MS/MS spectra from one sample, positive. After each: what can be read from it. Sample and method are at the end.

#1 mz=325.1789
70.0639 : 7 = C4H8N+ / 84.0793 : 15 = C5H10N+ / 86.0943 : 5 = C5H12N+ / 93.0453 : 4 = C5H5N2+ / 110.0706 : 4 / 124.0575 : 5 / 125.0704 : 4 = C6H9N2O+ / 126.0537 : 10 = C6H8NO2+ / 136.0734 : 5 = C8H10NO+ / 148.1096 : 5 = C10H14N+ / 151.0906 : 6 / 182.0486 : 15 / 207.1119 : 26 = C11H15N2O2+ / 208.0281 : 14 / 225.1238 : 22 = C11H17N2O3+ / 226.1265 : 7 / 252.9463 : 5 / 280.1334 : 4 / 288.1125 : 4 / 307.1635 : 5 = C16H23N2O4+ loss of H2O / 323.1421 : 4 / 325.1755 : 100 = C16H25N2O5+ (precursor)
ID: Ion formula probably C16H25N2O5+. This scan alone may not settle the call. Retention time: 2.8 min.

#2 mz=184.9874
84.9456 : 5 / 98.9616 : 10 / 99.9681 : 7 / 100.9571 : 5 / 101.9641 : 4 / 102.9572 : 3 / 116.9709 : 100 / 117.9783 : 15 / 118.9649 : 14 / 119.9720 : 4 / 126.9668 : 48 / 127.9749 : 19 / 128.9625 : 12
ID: Likely inorganic or metal-containing ion. Retention time: 10.4 min.

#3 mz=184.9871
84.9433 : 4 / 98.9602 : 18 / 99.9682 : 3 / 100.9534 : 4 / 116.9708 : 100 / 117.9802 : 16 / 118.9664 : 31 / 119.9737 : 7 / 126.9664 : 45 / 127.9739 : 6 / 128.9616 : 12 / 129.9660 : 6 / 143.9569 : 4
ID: Likely inorganic or metal-containing ion. Retention time: 10.5 min.

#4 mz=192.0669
91.0529 : 12 = C7H7+ benzyl/tropylium / 104.0483 : 4 = C7H6N+ loss of C3H4O3 / 107.0716 : 10 / 108.0795 : 7 = C7H10N+ loss of C3O3 / 118.0642 : 9 = C8H8N+ loss of C2H2O3 / 128.0484 : 78 = C9H6N+ loss of CH2O2 + H2O / 129.0506 : 8 / 134.0593 : 7 = C8H8NO+ (*C1C(O)=Nc2ccccc21) / 134.9413 : 5 / 146.0586 : 100 = C9H8NO+ loss of CH2O2 / 147.0626 : 12 / 149.0861 : 7 / 150.0921 : 6
ID: [M+H]+ of C10H9NO3, probably (2-oxo-2,3-dihydro-1H-indol-3-yl)acetic acid, O=C(O)CC1C(O)=Nc2ccccc21. This scan alone may not settle the call. Retention time: 2.5 min.
Possible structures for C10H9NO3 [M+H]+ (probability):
- 0.73 (2-oxo-2,3-dihydro-1H-indol-3-yl)acetic acid, O=C(O)CC1C(O)=Nc2ccccc21
- 0.27 not listed

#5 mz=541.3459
84.0797 : 5 = C5H10N+ / 112.1117 : 17 = C7H14N+ / 129.1370 : 24 = C7H17N2+ / 151.0736 : 7 = C9H11O2+ / 155.1179 : 7 = C8H15N2O+ / 191.0697 : 100 = C11H11O3+ / 192.0724 : 12 / 247.1437 : 10 = C14H19N2O2+ / 248.1275 : 24 = C14H18NO3+ / 249.1254 : 4 = C18H17O+ / 277.1946 : 5 = C21H25+ / 303.1711 : 10 / 319.2004 : 11 / 320.2005 : 5 = C22H26NO+ / 351.2734 : 6 = C19H35N4O2+ / 360.2251 : 7 = C20H30N3O3+ / 362.2449 : 12 / 363.2444 : 6 = C24H31N2O+ / 377.2547 : 37 / 378.2563 : 11 / 393.2833 : 7 = C21H37N4O3+ / 524.3161 : 5
ID: Ion C30H45N4O5+, likely [M+H]+ of C30H44N4O5; structure open. Retention time: 2.9 min.

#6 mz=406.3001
95.0836 : 6 = C7H11+ / 129.0701 : 5 = C10H9+ / 131.0842 : 4 = C10H11+ / 133.1012 : 4 = C10H13+ / 147.1154 : 5 = C11H15+ / 149.1301 : 6 = C11H17+ / 159.1164 : 4 = C12H15+ / 171.1141 : 4 = C13H15+ / 173.1300 : 4 = C13H17+ / 177.1259 : 7 = C12H17O+ / 195.1374 : 6 = C12H19O2+ / 197.1327 : 5 = C15H17+ / 335.2340 : 4 = C24H31O+ loss of H9NO3 / 341.2440 : 4 = C23H33O2+ loss of CH7NO2 / 353.2452 : 14 = C24H33O2+ loss of 2 H2O + NH3 / 354.2475 : 5 / 360.2907 : 4 = C23H38NO2+ loss of CH2O2 / 370.2726 : 13 = C24H36NO2+ loss of 2 H2O / 388.2840 : 72 = C24H38NO3+ loss of H2O / 389.2889 : 13 / 390.2877 : 4 / 406.2948 : 100 = C24H40NO4+ (precursor)
ID: Ion C24H40NO4+, likely [M+H]+ of C24H39NO4; structure open. Likely class: Steroids and steroid derivatives. Retention time: 4.1 min.
Possible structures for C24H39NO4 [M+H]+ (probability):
- 0.13 CC(CCC(=O)O)C1CCC2C3C(=NO)CC4CC(O)CCC4(C)C3CCC12C
- 0.10 CC(CCC(=O)O)C1CCC2C3NC(=O)CC4CC(O)CCC4(C)C3CCC12C
- 0.06 CC(CCC(=O)O)C1CCC2C3CCC4CC(O)CCC4(C)C3CC(=O)NC12C
- 0.06 CC(CCC(=O)O)C1CCC2C3C(N)C(=O)C4CC(O)CCC4(C)C3CCC12C (in silico)
- 0.04 CC(CCC(=O)O)C1CCC2C1(C)CCC1C3(C)CCC(O)CC3CC(=O)C12N
- 0.61 not listed

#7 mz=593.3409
343.1649 : 61 / 344.1724 : 100 = C22H22N3O+ / 345.1760 : 21 / 346.1800 : 3 / 468.2489 : 22 / 469.2545 : 17 = C28H37O6+ / 470.2596 : 5 / 591.3176 : 3 / 593.3328 : 34 = C33H45N4O6+ (precursor)
ID: Ion C33H45N4O6+, likely [M+H]+ of C33H44N4O6; structure open. Retention time: 4.1 min.
Possible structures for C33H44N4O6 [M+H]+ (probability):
- 0.16 CCC1=C(C)C(Cc2[nH]c(C=C3N=C(CC4NC(=O)C(C)C4CC)C(C)=C3CCC(=O)O)c(CCC(=O)O)c2C)NC1=O (in silico)
- 0.84 not listed

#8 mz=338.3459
69.0697 : 50 = C5H9+ / 81.0692 : 28 = C6H9+ / 83.0849 : 71 = C6H11+ / 95.0850 : 61 = C7H11+ / 97.0642 : 35 = C6H9O+ / 97.1003 : 100 = C7H13+ / 100.0757 : 44 = C5H10NO+ / 107.0846 : 46 = C8H11+ / 109.1001 : 55 = C8H13+ / 111.0798 : 42 = C7H11O+ / 111.1151 : 32 = C8H15+ / 114.0907 : 55 = C6H12NO+ / 121.1005 : 70 = C9H13+ / 125.0961 : 36 = C8H13O+ / 128.1057 : 39 = C7H14NO+ / 135.1162 : 80 = C10H15+ / 149.1317 : 62 = C11H17+ / 163.1469 : 45 = C12H19+ / 296.3298 : 26 = C20H42N+ loss of C2H2O / 303.3033 : 35 = C22H39+ loss of H2O + NH3 / 321.3152 : 35 = C22H41O+ loss of NH3 / 338.3421 : 73 = C22H44NO+ (precursor)
ID: A weak lead: FA 22:1 amide, C22H43NO, [M+H]+. Retention time: 9.2 min.

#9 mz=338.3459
69.0697 : 55 = C5H9+ / 81.0703 : 46 = C6H9+ / 83.0851 : 49 = C6H11+ / 88.0748 : 30 = C4H10NO+ / 93.0691 : 27 = C7H9+ / 95.0847 : 50 = C7H11+ / 97.0643 : 26 = C6H9O+ / 97.1004 : 100 = C7H13+ / 100.0750 : 55 = C5H10NO+ / 102.0908 : 46 = C5H12NO+ / 107.0845 : 36 = C8H11+ / 111.0788 : 46 = C7H11O+ / 111.1160 : 34 = C8H15+ / 121.1003 : 76 = C9H13+ / 125.0950 : 33 = C8H13O+ / 128.1062 : 24 = C7H14NO+ / 135.1157 : 82 = C10H15+ / 142.1211 : 24 = C8H16NO+ / 149.1307 : 34 = C11H17+ / 163.1465 : 25 = C12H19+ / 303.3021 : 26 = C22H39+ loss of H2O + NH3 / 321.3157 : 32 = C22H41O+ loss of NH3
ID: Ion C22H44NO+, likely [M+H]+ of C22H43NO; structure open. Retention time: 9.8 min.

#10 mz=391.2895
107.0850 : 30 = C8H11+ / 119.0844 : 20 = C9H11+ / 121.1008 : 22 = C9H13+ / 133.1001 : 26 = C10H13+ / 135.1152 : 22 = C10H15+ / 145.1009 : 37 = C11H13+ / 147.1155 : 42 = C11H15+ / 149.1336 : 21 = C11H17+ / 159.1168 : 38 = C12H15+ / 161.1315 : 60 = C12H17+ / 185.1308 : 24 = C14H17+ / 187.1479 : 27 = C14H19+ / 199.1476 : 38 = C15H19+ / 201.1638 : 43 = C15H21+ / 213.1629 : 39 = C16H21+ / 215.1788 : 44 = C16H23+ / 309.2565 : 57 = C23H33+ loss of CH6O4 / 327.2678 : 54 = C23H35O+ loss of CH2O2 + H2O / 337.2526 : 36 = C24H33O+ loss of 3 H2O / 355.2623 : 100 = C24H35O2+ loss of 2 H2O / 356.2647 : 28 / 373.2718 : 33 = C24H37O3+ loss of H2O
ID: Ion C24H39O4+, likely [M+H]+ of C24H38O4; structure open. Retention time: 5.5 min.
Possible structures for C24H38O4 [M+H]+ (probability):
- 0.30 3alpha,12beta-Dihydroxy-5beta-chol-9(11)-en-24-oic Acid, CC(CCC(=O)O)C1CCC2C3CCC4CC(O)CCC4(C)C3=CC(O)C12C
- 0.08 7beta-Hydroxy-12-oxo-5beta-cholan-24-oic Acid, CC(CCC(=O)O)C1CCC2C3C(O)CC4CCCCC4(C)C3CC(=O)C12C
- 0.05 3a,7k-chenodeoxy-cholic-acid, CC(CCC(=O)O)C1CCC2C3C(=O)CC4CC(O)CCC4(C)C3CCC12C
- 0.04 CC(CC(O)C(=O)O)C1CCC2C3CCC4CCCCC4(C)C3CC(=O)C12C
- 0.53 not listed

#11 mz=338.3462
69.0696 : 41 = C5H9+ / 81.0694 : 37 = C6H9+ / 83.0846 : 100 = C6H11+ / 93.0690 : 25 = C7H9+ / 95.0855 : 66 = C7H11+ / 97.0635 : 36 = C6H9O+ / 97.1004 : 81 = C7H13+ / 100.0748 : 58 = C5H10NO+ / 107.0851 : 34 = C8H11+ / 109.1002 : 34 = C8H13+ / 111.0793 : 47 = C7H11O+ / 111.1145 : 29 = C8H15+ / 114.0909 : 57 = C6H12NO+ / 121.1003 : 61 = C9H13+ / 125.0950 : 32 = C8H13O+ / 128.1063 : 43 = C7H14NO+ / 135.1166 : 79 = C10H15+ / 149.1311 : 80 = C11H17+ / 177.1617 : 25 = C13H21+ / 303.3044 : 44 = C22H39+ loss of H2O + NH3 / 321.3149 : 35 = C22H41O+ loss of NH3 / 338.3419 : 54 = C22H44NO+ (precursor)
ID: Ion C22H44NO+, likely [M+H]+ of C22H43NO; structure open. Likely class: Fatty Acyls. Retention time: 10.3 min.

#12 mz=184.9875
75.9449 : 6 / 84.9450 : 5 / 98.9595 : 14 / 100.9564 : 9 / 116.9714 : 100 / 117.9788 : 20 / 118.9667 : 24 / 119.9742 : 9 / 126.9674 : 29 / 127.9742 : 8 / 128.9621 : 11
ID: Likely inorganic or metal-containing ion. Retention time: 10.3 min.

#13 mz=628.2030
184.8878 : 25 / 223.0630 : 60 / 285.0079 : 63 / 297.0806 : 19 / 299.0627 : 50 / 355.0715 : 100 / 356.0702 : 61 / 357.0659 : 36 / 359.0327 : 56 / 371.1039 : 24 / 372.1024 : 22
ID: Likely siloxane background ion. Retention time: 9.0 min.

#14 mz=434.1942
112.0384 : 6 = C5H6NO2+ / 112.1103 : 6 = C7H14N+ / 127.0854 : 17 = C6H11N2O+ / 159.0567 : 6 / 169.0962 : 45 = C8H13N2O2+ / 170.0995 : 5 / 183.1124 : 6 = C9H15N2O2+ / 201.0682 : 31 / 235.0560 : 6 / 240.1700 : 7 = C12H22N3O2+ / 257.1968 : 10 = C12H25N4O2+ / 267.1803 : 5 = C13H23N4O2+ / 272.1418 : 9 = C12H22N3O2S+ / 289.1706 : 5 = C12H25N4O2S+ / 306.1293 : 9 = C12H24N3O2S2+ / 323.1566 : 16 = C12H27N4O2S2+ / 347.1583 : 5 = C14H27N4O2S2+ loss of C3H5NO2 / 374.1651 : 8 = C15H28N5O2S2+ loss of C2H4O2 / 392.1762 : 14 = C15H30N5O3S2+ loss of C2H2O / 416.1819 : 12 / 417.1648 : 6 = C17H29N4O4S2+ loss of NH3 / 434.1883 : 100 = C17H32N5O4S2+ (precursor)
ID: Ion C17H32N5O4S2+, likely [M+H]+ of C17H31N5O4S2; structure open. Likely class: Carboxylic acids and derivatives. Retention time: 0.4 min.

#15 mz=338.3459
69.0694 : 44 = C5H9+ / 81.0696 : 39 = C6H9+ / 83.0849 : 88 = C6H11+ / 93.0692 : 43 = C7H9+ / 95.0847 : 83 = C7H11+ / 97.0640 : 48 = C6H9O+ / 97.1005 : 99 = C7H13+ / 100.0751 : 58 = C5H10NO+ / 107.0847 : 69 = C8H11+ / 109.1004 : 52 = C8H13+ / 111.0800 : 58 = C7H11O+ / 111.1164 : 43 = C8H15+ / 114.0903 : 57 = C6H12NO+ / 121.1002 : 75 = C9H13+ / 125.0957 : 41 = C8H13O+ / 128.1059 : 39 = C7H14NO+ / 135.1160 : 100 = C10H15+ / 149.1317 : 68 = C11H17+ / 163.1472 : 38 = C12H19+ / 303.3039 : 38 = C22H39+ loss of H2O + NH3 / 321.3156 : 35 = C22H41O+ loss of NH3 / 338.3416 : 61 = C22H44NO+ (precursor)
ID: Ion C22H44NO+, likely [M+H]+ of C22H43NO; structure open. Likely class: Fatty Acyls. Retention time: 9.2 min.

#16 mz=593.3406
166.0859 : 2 / 299.1739 : 2 / 343.1656 : 100 / 344.1705 : 48 / 345.1810 : 39 / 346.1845 : 8 / 466.2334 : 7 / 467.2409 : 10 = C28H35O6+ / 468.2484 : 43 / 469.2517 : 17 / 470.2654 : 16 / 471.2627 : 5 / 591.3134 : 20 / 593.3320 : 43 = C33H45N4O6+ (precursor)
ID: Ion C33H45N4O6+, likely [M+H]+ of C33H44N4O6; structure open. Retention time: 4.1 min.
Possible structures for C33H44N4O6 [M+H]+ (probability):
- 0.12 CCC1=C(C)C(=O)NC1CC1=NC(=Cc2[nH]c(CC3NC(=O)C(CC)C3C)c(C)c2CCC(=O)O)C(CCC(=O)O)=C1C (in silico)
- 0.04 CCC=C(C)C(Cc1[nH]c(C=C2N=C(CC3NC(=O)C(C)=C3CC)C(C)=C2CCC(=O)O)c(CCC(=O)O)c1C)NC=O
- 0.84 not listed

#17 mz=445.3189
95.0855 : 3 = C7H11+ / 97.0644 : 4 = C6H9O+ / 107.0846 : 5 = C8H11+ / 119.0843 : 3 = C9H11+ / 121.1002 : 12 = C9H13+ / 135.1165 : 5 = C10H15+ / 145.1001 : 5 = C11H13+ / 147.1157 : 9 = C11H15+ / 149.1318 : 6 = C11H17+ / 161.1305 : 4 = C12H17+ / 171.1176 : 5 = C13H15+ / 173.1311 : 3 = C13H17+ / 175.1483 : 5 = C13H19+ / 177.1628 : 5 = C13H21+ / 185.1312 : 5 = C14H17+ / 187.1472 : 3 = C14H19+ / 189.1640 : 6 = C14H21+ / 190.1644 : 3 / 219.1751 : 4 = C15H23O+ / 249.1846 : 5 / 425.3460 : 4 / 445.3138 : 100 = C30H41N2O+ (precursor)
ID: Ion formula probably C30H41N2O+. Retention time: 6.6 min.

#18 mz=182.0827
65.0394 : 3 / 77.0384 : 7 = C6H5+ phenyl / 84.0807 : 5 = C5H10N+ loss of C4H2O3 / 91.0535 : 100 = C7H7+ benzyl/tropylium / 92.0545 : 9 / 95.0483 : 44 = C6H7O+ (*c1ccc(O)cc1) / 96.0453 : 5 = C5H6NO+ loss of C4H6O2 / 97.9681 : 8 / 107.0486 : 12 = C7H7O+ hydroxybenzyl / 109.0642 : 3 / 113.9631 : 5 / 117.0567 : 4 / 118.0637 : 6 = C8H8N+ loss of CH2O2 + H2O / 119.0485 : 54 = C8H7O+ loss of CH5NO2 / 120.0478 : 4 / 123.0432 : 44 = C7H7O2+ loss of C2H5NO / 124.0471 : 6 / 136.0749 : 62 = C8H10NO+ tyrosine immonium / 137.0788 : 7 / 138.0560 : 5 = C7H8NO2+ loss of C2H4O / 147.0429 : 8 = C9H7O2+ loss of H2O + NH3 / 156.0644 : 4 = C7H10NO3+ loss of C2H2
ID: [M+H]+ of C9H11NO3, probably Tyrosine, NC(Cc1ccc(O)cc1)C(=O)O. Retention time: 0.3 min.
Possible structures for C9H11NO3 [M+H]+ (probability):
- 0.88 Tyrosine, NC(Cc1ccc(O)cc1)C(=O)O
- 0.12 not listed

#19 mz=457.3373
119.0851 : 23 = C9H11+ / 121.1004 : 22 = C9H13+ / 133.0994 : 21 = C10H13+ / 135.1158 : 14 = C10H15+ / 145.1010 : 23 = C11H13+ / 147.1165 : 16 = C11H15+ / 149.0948 : 100 = C10H13O+ / 159.1156 : 23 = C12H15+ / 161.1318 : 31 = C12H17+ / 171.1152 : 14 = C13H15+ / 173.1325 : 25 = C13H17+ / 175.1471 : 42 = C13H19+ / 185.1318 : 37 = C14H17+ / 187.1469 : 30 = C14H19+ / 189.1637 : 39 = C14H21+ / 193.1584 : 22 = C13H21O+ / 199.1464 : 20 = C15H19+ / 203.1785 : 16 = C15H23+ / 231.1393 : 25 = C15H19O2+ / 233.1545 : 29 = C15H21O2+ / 411.3250 : 23 = C28H43O2+ loss of CH2O2 / 439.3214 : 17 = C29H43O3+ loss of H2O
ID: Ion C29H45O4+, likely [M+H]+ of C29H44O4; structure open. Retention time: 6.3 min.
Possible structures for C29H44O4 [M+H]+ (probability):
- 0.11 30-Norhederagenin, C=C1CCC2(C(=O)O)CCC3(C)C(=CCC4C5(C)CCC(O)C(C)(CO)C5CCC43C)C2C1
- 0.04 CC(C)=CCCC1=C2C(CC3(C)C2CC(O)C2C4(C)CCC(O)C(C)C4CCC23C)OC1=O
- 0.85 not listed

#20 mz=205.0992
84.9554 : 5 / 91.0558 : 10 / 115.0519 : 8 = C9H7+ loss of C2H6N2O2 / 117.0554 : 10 / 118.0640 : 100 = C8H8N+ (*c1c[nH]c2ccccc12) / 119.0672 : 6 / 130.0643 : 30 = C9H8N+ indolylmethyl (quinolinium) / 132.0809 : 28 = C9H10N+ (*Cc1c[nH]c2ccccc12) / 142.0644 : 19 = C10H8N+ loss of CH5NO2 / 143.0725 : 27 / 144.0786 : 39 = C10H10N+ loss of CH3NO2 / 146.0591 : 75 = C9H8NO+ loss of C2H5NO / 147.0642 : 11 / 155.0593 : 6 = C10H7N2+ loss of CH6O2 / 156.9636 : 6 / 159.0914 : 23 = C10H11N2+ tryptophan immonium / 170.0596 : 21 = C11H8NO+ loss of H2O + NH3 / 188.0702 : 17 = C11H10NO2+ loss of NH3
ID: [M+H]+ of C11H12N2O2, probably Tryptophan, NC(Cc1c[nH]c2ccccc12)C(=O)O. Retention time: 1.0 min.
Possible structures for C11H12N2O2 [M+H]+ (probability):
- 0.72 Tryptophan, NC(Cc1c[nH]c2ccccc12)C(=O)O
- 0.28 not listed

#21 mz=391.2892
107.0851 : 15 = C8H11+ / 133.1013 : 15 = C10H13+ / 135.1165 : 18 = C10H15+ / 145.1001 : 29 = C11H13+ / 147.1166 : 47 = C11H15+ / 149.1310 : 21 = C11H17+ / 159.1156 : 26 = C12H15+ / 161.1324 : 35 = C12H17+ / 175.1478 : 19 = C13H19+ / 187.1477 : 20 = C14H19+ / 199.1485 : 28 = C15H19+ / 201.1631 : 33 = C15H21+ / 213.1636 : 25 = C16H21+ / 215.1794 : 34 = C16H23+ / 309.2566 : 63 = C23H33+ loss of CH6O4 / 319.2416 : 23 = C24H31+ loss of H8O4 / 327.2678 : 64 = C23H35O+ loss of CH2O2 + H2O / 328.2720 : 17 / 337.2504 : 33 = C24H33O+ loss of 3 H2O / 355.2639 : 100 = C24H35O2+ loss of 2 H2O / 356.2670 : 26 / 373.2750 : 24 = C24H37O3+ loss of H2O
ID: Ion C24H39O4+, likely [M+H]+ of C24H38O4; structure open. Retention time: 5.4 min.
Possible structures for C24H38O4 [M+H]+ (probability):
- 0.30 3alpha,12beta-Dihydroxy-5beta-chol-9(11)-en-24-oic Acid, CC(CCC(=O)O)C1CCC2C3CCC4CC(O)CCC4(C)C3=CC(O)C12C
- 0.08 7beta-Hydroxy-12-oxo-5beta-cholan-24-oic Acid, CC(CCC(=O)O)C1CCC2C3C(O)CC4CCCCC4(C)C3CC(=O)C12C
- 0.05 3a,7k-chenodeoxy-cholic-acid, CC(CCC(=O)O)C1CCC2C3C(=O)CC4CC(O)CCC4(C)C3CCC12C
- 0.04 CC(CC(O)C(=O)O)C1CCC2C3CCC4CCCCC4(C)C3CC(=O)C12C
- 0.53 not listed

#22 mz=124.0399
78.0332 : 46 = C5H4N+ loss of CH2O2 / 79.0376 : 10 / 80.0488 : 68 = C5H6N+ loss of CO2 / 81.0536 : 3 / 84.9583 : 3 / 96.0437 : 19 = C5H6NO+ loss of CO / 97.0475 : 2 / 106.0277 : 4 = C6H4NO+ loss of H2O / 122.0219 : 3 / 124.0385 : 100 = C6H6NO2+ (precursor)
ID: [M+H]+ of C6H5NO2, probably nicotinic acid, O=C(O)c1cccnc1. Likely class: Pyridines and derivatives. Retention time: 0.3 min.
Possible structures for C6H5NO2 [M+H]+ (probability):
- 0.89 nicotinic acid, O=C(O)c1cccnc1
- 0.11 not listed

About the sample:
Sample origin: Mus musculus
Instrument: maXis
Genotype: TH-Cre
Time: day 1 of C21
Treatment: control virus (no DREADD) with C21
Material: feces
